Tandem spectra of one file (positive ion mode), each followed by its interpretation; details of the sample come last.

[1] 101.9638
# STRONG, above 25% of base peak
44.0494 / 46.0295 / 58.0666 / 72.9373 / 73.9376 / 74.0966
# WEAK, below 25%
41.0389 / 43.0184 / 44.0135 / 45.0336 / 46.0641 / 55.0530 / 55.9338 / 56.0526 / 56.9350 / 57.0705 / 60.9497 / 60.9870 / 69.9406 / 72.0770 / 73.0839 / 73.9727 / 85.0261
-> No confident match or formula.

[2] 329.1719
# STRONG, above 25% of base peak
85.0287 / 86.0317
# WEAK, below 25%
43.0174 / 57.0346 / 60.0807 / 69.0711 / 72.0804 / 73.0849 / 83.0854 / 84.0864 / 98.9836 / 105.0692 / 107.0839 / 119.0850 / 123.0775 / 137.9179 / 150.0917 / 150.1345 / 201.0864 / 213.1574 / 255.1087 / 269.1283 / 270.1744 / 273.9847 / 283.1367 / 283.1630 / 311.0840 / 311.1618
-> Low-mass fragments fit 150.0917 C9H12NO+, 85.0287 C4H5O2+, 83.0854 C6H11+, 57.0346 C3H5O+, 43.0174 C2H3O+. Commonly read as 85.0287 (the acylcarnitine marker), though other structures fit. Candidate ion formulas, none certain: C15H25N2O6+ 0.49.

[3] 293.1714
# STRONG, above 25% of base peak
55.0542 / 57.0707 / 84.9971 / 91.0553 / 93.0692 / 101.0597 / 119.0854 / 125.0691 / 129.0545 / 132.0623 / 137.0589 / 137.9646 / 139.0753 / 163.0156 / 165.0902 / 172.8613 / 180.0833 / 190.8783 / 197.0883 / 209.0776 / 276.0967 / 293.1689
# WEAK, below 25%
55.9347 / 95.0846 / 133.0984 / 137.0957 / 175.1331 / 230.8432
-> Low-mass fragments fit 91.0553 C7H7+, 57.0707 C4H9+, 55.0542 C4H7+. Commonly read as 91.0553 (benzyl or tropylium), though other structures fit. Candidate ion formulas, none certain: C12H25N2O6+ 0.18.

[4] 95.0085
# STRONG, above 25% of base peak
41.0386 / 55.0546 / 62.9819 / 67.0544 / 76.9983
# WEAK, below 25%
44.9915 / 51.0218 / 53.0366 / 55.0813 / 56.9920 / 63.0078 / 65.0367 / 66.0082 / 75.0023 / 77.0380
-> Losses from the precursor: H2O to 76.9983, CH4O to 62.9819.

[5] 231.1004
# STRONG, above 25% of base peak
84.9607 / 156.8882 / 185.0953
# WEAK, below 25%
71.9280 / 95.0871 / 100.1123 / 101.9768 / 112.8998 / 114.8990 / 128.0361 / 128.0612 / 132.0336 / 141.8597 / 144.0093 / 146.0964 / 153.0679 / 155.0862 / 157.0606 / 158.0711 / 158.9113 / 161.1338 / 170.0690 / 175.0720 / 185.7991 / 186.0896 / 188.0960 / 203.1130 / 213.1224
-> Tentative composition C14H15O3+. Some main peaks are unassigned, so the spectrum may be mixed.

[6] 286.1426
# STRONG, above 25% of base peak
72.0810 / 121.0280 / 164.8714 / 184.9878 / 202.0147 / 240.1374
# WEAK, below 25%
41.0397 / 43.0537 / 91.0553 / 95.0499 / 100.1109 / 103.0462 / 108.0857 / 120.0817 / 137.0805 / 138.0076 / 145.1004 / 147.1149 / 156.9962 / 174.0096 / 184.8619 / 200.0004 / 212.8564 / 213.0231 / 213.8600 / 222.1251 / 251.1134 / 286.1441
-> Tentative composition C17H20NO3+. Confidence 0.54.
Structure candidates for C17H19NO3 [M+H]+, most likely first: CN(C)CCOc1ccc(C(=O)c2ccc(O)cc2)cc1 (10%); none of these (90%)
Peaks: 41.0397 C3H5+; 43.0537 C3H7+; 72.0810 C4H10N+; 91.0553 C7H7+; 95.0499 C6H7O+; 100.1109 C6H14N+; 120.0817 C8H10N+; 121.0280 C7H5O2+; 145.1004 C11H13+; 240.1374 C16H18NO+ loss of CH2O2; 286.1441 C17H20NO3+ (precursor)

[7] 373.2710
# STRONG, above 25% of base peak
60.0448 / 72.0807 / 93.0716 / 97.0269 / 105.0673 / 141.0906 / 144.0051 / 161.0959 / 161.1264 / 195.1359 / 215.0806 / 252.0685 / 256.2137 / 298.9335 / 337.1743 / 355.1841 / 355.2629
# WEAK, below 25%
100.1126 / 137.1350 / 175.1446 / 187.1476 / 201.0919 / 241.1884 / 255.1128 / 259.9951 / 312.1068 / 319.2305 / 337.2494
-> Losses from the precursor: 2 H2O to 337.2494. Low-mass fragments fit 100.1126 C6H14N+, 72.0807 C4H10N+, 60.0448 C2H6NO+.

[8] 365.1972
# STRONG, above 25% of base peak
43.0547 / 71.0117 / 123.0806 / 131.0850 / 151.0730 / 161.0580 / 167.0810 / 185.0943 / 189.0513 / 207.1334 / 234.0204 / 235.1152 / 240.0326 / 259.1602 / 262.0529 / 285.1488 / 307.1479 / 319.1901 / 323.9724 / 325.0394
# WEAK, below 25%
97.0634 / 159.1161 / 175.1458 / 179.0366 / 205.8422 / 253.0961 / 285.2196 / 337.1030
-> Losses from the precursor: CH2O2 to 319.1901. Low-mass fragments fit 159.1161 C12H15+, 131.0850 C10H11+, 71.0117 C3H3O2+, 43.0547 C3H7+.

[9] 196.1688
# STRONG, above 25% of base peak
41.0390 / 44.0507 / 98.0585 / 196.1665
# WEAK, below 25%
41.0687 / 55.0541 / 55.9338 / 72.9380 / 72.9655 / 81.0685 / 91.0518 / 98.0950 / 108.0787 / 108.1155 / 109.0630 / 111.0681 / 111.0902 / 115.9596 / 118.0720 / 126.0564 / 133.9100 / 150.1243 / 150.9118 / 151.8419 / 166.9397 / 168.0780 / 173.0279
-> Low-mass fragments fit 55.0541 C4H7+, 41.0390 C3H5+.

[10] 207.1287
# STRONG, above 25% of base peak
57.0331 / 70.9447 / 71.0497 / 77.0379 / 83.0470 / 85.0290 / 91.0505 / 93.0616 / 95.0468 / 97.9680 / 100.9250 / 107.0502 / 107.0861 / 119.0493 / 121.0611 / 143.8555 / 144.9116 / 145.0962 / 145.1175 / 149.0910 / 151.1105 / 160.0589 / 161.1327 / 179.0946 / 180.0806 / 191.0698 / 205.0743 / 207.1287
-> No confident match or formula.

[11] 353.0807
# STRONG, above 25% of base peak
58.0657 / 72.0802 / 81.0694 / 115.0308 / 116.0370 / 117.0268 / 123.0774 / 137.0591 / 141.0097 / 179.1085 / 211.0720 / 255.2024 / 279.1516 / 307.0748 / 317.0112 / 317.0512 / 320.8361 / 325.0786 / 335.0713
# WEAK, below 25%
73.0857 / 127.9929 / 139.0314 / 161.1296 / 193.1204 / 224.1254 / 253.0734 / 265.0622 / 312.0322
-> Losses from the precursor: H2O to 335.0713, CH2O2 to 307.0748. Low-mass fragments fit 81.0694 C6H9+, 72.0802 C4H10N+, 58.0657 C3H8N+.

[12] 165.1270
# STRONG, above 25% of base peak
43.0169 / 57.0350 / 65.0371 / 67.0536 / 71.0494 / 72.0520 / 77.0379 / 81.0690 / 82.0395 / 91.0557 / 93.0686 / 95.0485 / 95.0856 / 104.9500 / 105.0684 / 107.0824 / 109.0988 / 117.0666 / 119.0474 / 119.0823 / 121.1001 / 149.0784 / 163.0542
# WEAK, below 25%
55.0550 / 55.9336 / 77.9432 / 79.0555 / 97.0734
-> The ion is C11H17O+. This scan alone may not settle the call.

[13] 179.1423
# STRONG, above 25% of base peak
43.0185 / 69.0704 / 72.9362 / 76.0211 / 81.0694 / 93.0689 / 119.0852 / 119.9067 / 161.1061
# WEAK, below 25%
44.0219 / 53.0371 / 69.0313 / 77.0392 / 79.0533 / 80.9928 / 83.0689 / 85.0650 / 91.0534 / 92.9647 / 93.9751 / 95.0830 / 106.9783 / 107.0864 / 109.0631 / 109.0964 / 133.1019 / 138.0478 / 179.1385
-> Tentative composition C12H19O+. Confidence 0.84.
Structure candidates for C12H18O [M+H]+, most likely first: 2-cyclohexylidenecyclohexan-1-one, O=C1CCCCC1=C1CCCCC1 (7%); Quinceoxepine, C=C(C)C=CC1CC(C)=CCCO1 (4%); none of these (89%)
Peaks: 43.0185 C2H3O+; 69.0704 C5H9+; 77.0392 C6H5+; 79.0533 C6H7+; 81.0694 C6H9+ loss of C6H10O; 85.0650 C5H9O+ loss of C7H10; 91.0534 C7H7+ loss of C5H12O; 93.0689 C7H9+ loss of C5H10O; 107.0864 C8H11+ loss of C4H8O; 119.0852 C9H11+ loss of C3H8O; 133.1019 C10H13+ loss of C2H6O

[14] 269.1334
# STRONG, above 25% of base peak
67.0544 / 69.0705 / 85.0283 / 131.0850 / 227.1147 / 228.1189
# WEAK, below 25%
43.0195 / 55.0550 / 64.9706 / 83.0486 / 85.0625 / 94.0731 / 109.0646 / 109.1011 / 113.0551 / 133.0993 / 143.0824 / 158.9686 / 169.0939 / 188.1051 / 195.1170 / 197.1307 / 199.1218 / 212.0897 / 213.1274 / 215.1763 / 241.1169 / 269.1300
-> Low-mass fragments fit 131.0850 C10H11+, 109.1011 C8H13+, 85.0283 C4H5O2+, 69.0705 C5H9+, 67.0544 C5H7+, 55.0550 C4H7+.

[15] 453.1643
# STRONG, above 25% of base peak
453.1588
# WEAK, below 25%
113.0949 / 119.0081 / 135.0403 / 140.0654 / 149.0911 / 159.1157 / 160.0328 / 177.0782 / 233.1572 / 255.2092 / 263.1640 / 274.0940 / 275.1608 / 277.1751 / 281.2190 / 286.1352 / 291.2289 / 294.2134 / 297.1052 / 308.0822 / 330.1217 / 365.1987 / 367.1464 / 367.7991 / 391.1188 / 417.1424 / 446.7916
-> Losses from the precursor: 2 H2O to 417.1424. Low-mass fragments fit 149.0911 C5H13N2O3+.

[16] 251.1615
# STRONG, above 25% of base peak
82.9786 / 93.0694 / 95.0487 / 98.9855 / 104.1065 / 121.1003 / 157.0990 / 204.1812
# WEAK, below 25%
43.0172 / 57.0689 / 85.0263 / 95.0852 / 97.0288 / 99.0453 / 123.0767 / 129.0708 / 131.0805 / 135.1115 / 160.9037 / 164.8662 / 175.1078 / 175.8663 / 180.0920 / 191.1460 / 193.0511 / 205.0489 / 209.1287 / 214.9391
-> Tentative composition C10H23N2O5+. The call may need more than this one scan. Some main peaks are unassigned, so the spectrum may be mixed.

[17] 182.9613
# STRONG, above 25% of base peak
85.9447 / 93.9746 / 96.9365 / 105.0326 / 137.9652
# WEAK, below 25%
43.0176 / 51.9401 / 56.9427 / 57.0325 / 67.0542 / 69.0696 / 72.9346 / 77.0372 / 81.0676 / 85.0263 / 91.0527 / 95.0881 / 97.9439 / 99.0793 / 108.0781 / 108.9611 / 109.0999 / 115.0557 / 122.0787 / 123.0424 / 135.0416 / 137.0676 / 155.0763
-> Unassigned.

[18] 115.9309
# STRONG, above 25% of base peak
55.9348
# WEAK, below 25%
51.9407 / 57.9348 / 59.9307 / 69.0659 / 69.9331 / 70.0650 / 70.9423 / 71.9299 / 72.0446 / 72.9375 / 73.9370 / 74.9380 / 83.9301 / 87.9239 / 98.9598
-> Reads as inorganic or metal-containing ion. Confidence 0.80.

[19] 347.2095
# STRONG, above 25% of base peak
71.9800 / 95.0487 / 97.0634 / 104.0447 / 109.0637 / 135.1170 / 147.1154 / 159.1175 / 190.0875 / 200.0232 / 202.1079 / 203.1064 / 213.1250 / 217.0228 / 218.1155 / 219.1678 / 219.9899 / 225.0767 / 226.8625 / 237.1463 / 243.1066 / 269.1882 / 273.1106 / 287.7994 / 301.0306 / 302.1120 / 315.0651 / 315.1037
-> Low-mass fragments fit 159.1175 C12H15+, 135.1170 C10H15+.

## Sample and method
Organism or sample type: Homo sapiens
Acquired on: 6545 Q-TOF LC/MS
Study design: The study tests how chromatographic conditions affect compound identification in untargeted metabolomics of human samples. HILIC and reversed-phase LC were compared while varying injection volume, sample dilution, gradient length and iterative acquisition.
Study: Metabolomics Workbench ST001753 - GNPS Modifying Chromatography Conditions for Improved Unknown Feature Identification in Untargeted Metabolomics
Tags: GNPS
